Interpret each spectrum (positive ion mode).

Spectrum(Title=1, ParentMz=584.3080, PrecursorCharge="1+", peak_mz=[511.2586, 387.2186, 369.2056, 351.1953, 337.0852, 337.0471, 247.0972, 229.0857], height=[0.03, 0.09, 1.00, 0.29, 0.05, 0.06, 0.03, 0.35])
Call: Ion formula C29H46NO11+; adduct and structure open. Another ion of the same compound would help confirm this. Some main peaks are unassigned, so the spectrum may be mixed. It comes off at 5.5 min.

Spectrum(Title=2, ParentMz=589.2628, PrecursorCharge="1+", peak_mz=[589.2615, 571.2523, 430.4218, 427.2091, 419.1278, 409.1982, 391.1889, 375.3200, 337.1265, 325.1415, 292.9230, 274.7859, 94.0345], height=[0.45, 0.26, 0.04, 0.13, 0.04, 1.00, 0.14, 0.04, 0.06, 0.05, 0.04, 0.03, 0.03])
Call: Likely formula C29H42O11 ([M+Na]+, ion C29H42NaO11+). It comes off at 5.5 min.
Peak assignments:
- 325.1415 C18H22NaO4+
- 337.1265 C15H22NaO7+
- 391.1889 C23H28NaO4+
- 409.1982 C23H30NaO5+
- 427.2091 C23H32NaO6+
- 571.2523 C29H40NaO10+
- 589.2615 C29H42NaO11+ (precursor)

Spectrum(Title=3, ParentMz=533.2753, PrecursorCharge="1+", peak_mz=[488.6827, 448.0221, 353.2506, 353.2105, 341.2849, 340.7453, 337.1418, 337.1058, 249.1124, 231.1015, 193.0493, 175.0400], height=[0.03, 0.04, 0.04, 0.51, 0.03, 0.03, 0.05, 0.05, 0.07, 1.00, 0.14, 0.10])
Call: Ion formula probably C29H41O9+. It comes off at 5.5 min.
Peak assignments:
- 175.0400 C10H7O3+
- 193.0493 C10H9O4+
- 231.1015 C14H15O3+
- 249.1124 C14H17O4+
- 353.2105 C23H29O3+

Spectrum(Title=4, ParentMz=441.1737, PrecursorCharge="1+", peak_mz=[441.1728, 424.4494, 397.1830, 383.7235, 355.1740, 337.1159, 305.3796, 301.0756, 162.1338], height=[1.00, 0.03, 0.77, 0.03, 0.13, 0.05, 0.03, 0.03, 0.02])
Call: Ion formula probably C19H30NaO10+. It comes off at 5.5 min.
Peak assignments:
- 355.1740 C16H28NaO7+
- 397.1830 C18H30NaO8+
- 441.1728 C19H30NaO10+ (precursor)

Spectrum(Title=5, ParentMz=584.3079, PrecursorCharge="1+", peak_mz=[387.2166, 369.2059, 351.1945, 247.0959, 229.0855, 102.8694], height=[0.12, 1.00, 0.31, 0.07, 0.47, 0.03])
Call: Ion formula C29H46NO11+; adduct and structure open. Another ion of the same compound would help confirm this. Some main peaks are unassigned, so the spectrum may be mixed. It comes off at 5.5 min.

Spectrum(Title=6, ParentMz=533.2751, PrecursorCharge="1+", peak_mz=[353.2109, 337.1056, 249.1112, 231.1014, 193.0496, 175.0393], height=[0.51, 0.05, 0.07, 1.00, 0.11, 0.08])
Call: Ion formula probably C29H41O9+. It comes off at 5.5 min.
Peak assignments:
- 175.0393 C10H7O3+
- 193.0496 C10H9O4+
- 231.1014 C14H15O3+
- 249.1112 C14H17O4+
- 353.2109 C23H29O3+

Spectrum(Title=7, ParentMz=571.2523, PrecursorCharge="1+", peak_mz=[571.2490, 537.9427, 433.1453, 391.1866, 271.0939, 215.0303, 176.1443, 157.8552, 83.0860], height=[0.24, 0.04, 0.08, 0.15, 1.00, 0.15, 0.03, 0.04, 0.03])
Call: Likely formula C29H40O10 ([M+Na]+, ion C29H40NaO10+). It comes off at 5.6 min.
Peak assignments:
- 271.0939 C14H16NaO4+
- 391.1866 C23H28NaO4+
- 433.1453 C20H26NaO9+
- 571.2490 C29H40NaO10+ (precursor)

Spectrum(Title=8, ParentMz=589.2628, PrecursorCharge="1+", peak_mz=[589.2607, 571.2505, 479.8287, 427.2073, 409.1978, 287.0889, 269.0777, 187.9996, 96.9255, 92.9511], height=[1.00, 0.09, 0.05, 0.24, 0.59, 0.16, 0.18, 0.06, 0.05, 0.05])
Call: Likely formula C29H42O11 ([M+Na]+, ion C29H42NaO11+). It comes off at 5.5 min.
Peak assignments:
- 269.0777 C14H14NaO4+
- 287.0889 C14H16NaO5+
- 409.1978 C23H30NaO5+
- 427.2073 C23H32NaO6+
- 571.2505 C29H40NaO10+
- 589.2607 C29H42NaO11+ (precursor)

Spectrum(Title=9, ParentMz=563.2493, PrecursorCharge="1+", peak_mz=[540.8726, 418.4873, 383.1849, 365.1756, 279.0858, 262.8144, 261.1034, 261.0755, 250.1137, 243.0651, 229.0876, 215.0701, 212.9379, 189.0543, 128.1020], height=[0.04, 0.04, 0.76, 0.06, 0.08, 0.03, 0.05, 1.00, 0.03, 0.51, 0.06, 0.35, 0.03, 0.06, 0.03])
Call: Ion formula probably C29H39O11+. It comes off at 5.5 min.
Peak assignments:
- 189.0543 C11H9O3+
- 215.0701 C13H11O3+
- 243.0651 C14H11O4+
- 261.0755 C14H13O5+
- 279.0858 C14H15O6+
- 365.1756 C23H25O4+
- 383.1849 C23H27O5+

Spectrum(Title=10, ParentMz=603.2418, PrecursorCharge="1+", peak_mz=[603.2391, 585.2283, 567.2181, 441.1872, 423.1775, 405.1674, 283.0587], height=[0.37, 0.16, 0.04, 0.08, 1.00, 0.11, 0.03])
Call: Likely formula C29H40O12 ([M+Na]+, ion C29H40NaO12+). It comes off at 5.5 min.
Peak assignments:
- 405.1674 C23H26NaO5+
- 423.1775 C23H28NaO6+
- 441.1872 C23H30NaO7+
- 585.2283 C29H38NaO11+
- 603.2391 C29H40NaO12+ (precursor)

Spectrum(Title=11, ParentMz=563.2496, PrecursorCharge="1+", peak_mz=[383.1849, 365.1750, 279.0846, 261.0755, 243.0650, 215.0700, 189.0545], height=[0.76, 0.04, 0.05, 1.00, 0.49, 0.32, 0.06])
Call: Ion formula probably C29H39O11+. It comes off at 5.5 min.
Peak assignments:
- 189.0545 C11H9O3+
- 215.0700 C13H11O3+
- 243.0650 C14H11O4+
- 261.0755 C14H13O5+
- 365.1750 C23H25O4+
- 383.1849 C23H27O5+

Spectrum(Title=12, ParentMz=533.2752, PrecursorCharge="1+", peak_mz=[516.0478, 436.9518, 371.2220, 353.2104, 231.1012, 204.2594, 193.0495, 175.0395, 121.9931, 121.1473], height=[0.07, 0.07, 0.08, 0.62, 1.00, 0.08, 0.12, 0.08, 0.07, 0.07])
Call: Ion formula probably C29H41O9+. It comes off at 5.5 min.
Peak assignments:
- 175.0395 C10H7O3+
- 193.0495 C10H9O4+
- 231.1012 C14H15O3+
- 353.2104 C23H29O3+
- 371.2220 C23H31O4+

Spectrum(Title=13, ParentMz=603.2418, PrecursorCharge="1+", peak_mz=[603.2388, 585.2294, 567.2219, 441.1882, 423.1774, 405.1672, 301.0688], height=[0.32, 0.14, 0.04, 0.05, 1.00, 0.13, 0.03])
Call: Likely formula C29H40O12 ([M+Na]+, ion C29H40NaO12+). It comes off at 5.5 min.
Peak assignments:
- 405.1672 C23H26NaO5+
- 423.1774 C23H28NaO6+
- 441.1882 C23H30NaO7+
- 585.2294 C29H38NaO11+
- 603.2388 C29H40NaO12+ (precursor)

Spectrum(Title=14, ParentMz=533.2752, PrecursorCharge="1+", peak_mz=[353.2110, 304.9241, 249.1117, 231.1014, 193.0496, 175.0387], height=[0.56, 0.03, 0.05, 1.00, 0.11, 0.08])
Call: Ion formula probably C29H41O9+. It comes off at 5.5 min.
Peak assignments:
- 175.0387 C10H7O3+
- 193.0496 C10H9O4+
- 231.1014 C14H15O3+
- 249.1117 C14H17O4+
- 353.2110 C23H29O3+

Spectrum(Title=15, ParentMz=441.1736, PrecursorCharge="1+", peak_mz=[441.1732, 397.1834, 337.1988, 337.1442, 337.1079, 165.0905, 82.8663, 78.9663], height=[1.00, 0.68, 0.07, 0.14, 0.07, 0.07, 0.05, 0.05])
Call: Likely formula C19H30O10 ([M+Na]+, ion C19H30NaO10+). A better scan would help confirm this. It comes off at 5.6 min.
Peak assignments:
- 165.0905 C10H13O2+
- 397.1834 C18H30NaO8+
- 441.1732 C19H30NaO10+ (precursor)

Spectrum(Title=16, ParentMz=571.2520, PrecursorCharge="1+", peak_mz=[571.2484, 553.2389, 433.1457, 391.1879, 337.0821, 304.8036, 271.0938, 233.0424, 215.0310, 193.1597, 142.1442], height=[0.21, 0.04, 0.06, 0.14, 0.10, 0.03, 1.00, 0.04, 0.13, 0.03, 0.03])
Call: Likely formula C29H40O10 ([M+Na]+, ion C29H40NaO10+). It comes off at 5.6 min.
Peak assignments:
- 215.0310 C10H8NaO4+
- 271.0938 C14H16NaO4+
- 391.1879 C23H28NaO4+
- 433.1457 C20H26NaO9+
- 571.2484 C29H40NaO10+ (precursor)

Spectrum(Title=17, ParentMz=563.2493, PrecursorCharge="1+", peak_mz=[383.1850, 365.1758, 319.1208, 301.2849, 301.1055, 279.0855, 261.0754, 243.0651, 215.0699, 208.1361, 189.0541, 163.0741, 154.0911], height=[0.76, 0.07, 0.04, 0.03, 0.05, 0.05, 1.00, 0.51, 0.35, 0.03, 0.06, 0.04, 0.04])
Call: Ion formula probably C29H39O11+. It comes off at 5.5 min.
Peak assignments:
- 189.0541 C11H9O3+
- 215.0699 C13H11O3+
- 243.0651 C14H11O4+
- 261.0754 C14H13O5+
- 279.0855 C14H15O6+
- 365.1758 C23H25O4+
- 383.1850 C23H27O5+

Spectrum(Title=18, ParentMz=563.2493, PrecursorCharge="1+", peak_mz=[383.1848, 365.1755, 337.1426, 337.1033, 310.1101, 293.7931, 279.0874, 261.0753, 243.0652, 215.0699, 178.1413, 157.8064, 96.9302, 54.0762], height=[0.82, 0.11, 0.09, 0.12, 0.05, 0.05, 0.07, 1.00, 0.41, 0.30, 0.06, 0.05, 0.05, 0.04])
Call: Ion formula probably C29H39O11+. It comes off at 5.5 min.
Peak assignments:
- 215.0699 C13H11O3+
- 243.0652 C14H11O4+
- 261.0753 C14H13O5+
- 279.0874 C14H15O6+
- 337.1426 C21H21O4+
- 365.1755 C23H25O4+
- 383.1848 C23H27O5+

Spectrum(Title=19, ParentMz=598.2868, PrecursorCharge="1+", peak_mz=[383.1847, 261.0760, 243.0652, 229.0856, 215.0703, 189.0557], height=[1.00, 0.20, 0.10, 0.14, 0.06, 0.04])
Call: Ion formula C29H44NO12+; adduct and structure open. A better scan would help confirm this. Some main peaks are unassigned, so the spectrum may be mixed. It comes off at 5.5 min.

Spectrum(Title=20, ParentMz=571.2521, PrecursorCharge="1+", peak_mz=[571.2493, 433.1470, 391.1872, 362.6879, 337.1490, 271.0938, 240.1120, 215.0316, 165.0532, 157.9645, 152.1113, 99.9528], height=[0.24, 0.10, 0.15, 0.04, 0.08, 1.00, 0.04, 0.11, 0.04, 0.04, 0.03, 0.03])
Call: Likely formula C29H40O10 ([M+Na]+, ion C29H40NaO10+). It comes off at 5.6 min.
Peak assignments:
- 215.0316 C10H8NaO4+
- 271.0938 C14H16NaO4+
- 391.1872 C23H28NaO4+
- 433.1470 C20H26NaO9+
- 571.2493 C29H40NaO10+ (precursor)

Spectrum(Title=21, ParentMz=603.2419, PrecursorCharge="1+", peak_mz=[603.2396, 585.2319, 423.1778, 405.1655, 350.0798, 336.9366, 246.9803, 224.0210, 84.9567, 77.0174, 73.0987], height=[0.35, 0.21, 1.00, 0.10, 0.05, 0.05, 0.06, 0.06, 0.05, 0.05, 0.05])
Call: Likely formula C29H40O12 ([M+Na]+, ion C29H40NaO12+). It comes off at 5.5 min.
Peak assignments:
- 405.1655 C23H26NaO5+
- 423.1778 C23H28NaO6+
- 585.2319 C29H38NaO11+
- 603.2396 C29H40NaO12+ (precursor)

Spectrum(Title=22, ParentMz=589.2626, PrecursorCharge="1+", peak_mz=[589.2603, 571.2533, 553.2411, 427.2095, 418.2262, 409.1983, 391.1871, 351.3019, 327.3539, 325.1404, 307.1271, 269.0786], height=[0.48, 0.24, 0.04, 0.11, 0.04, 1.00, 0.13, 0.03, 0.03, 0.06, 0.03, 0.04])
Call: Likely formula C29H42O11 ([M+Na]+, ion C29H42NaO11+). It comes off at 5.5 min.
Peak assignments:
- 269.0786 C14H14NaO4+
- 325.1404 C18H22NaO4+
- 391.1871 C23H28NaO4+
- 409.1983 C23H30NaO5+
- 427.2095 C23H32NaO6+
- 571.2533 C29H40NaO10+
- 589.2603 C29H42NaO11+ (precursor)

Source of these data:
Sample origin: Peperomia obtusifolia
Mass spectrometer: Orbitrap Fusion
Material: stem
Setting: botanical garden, adult live plants
Project: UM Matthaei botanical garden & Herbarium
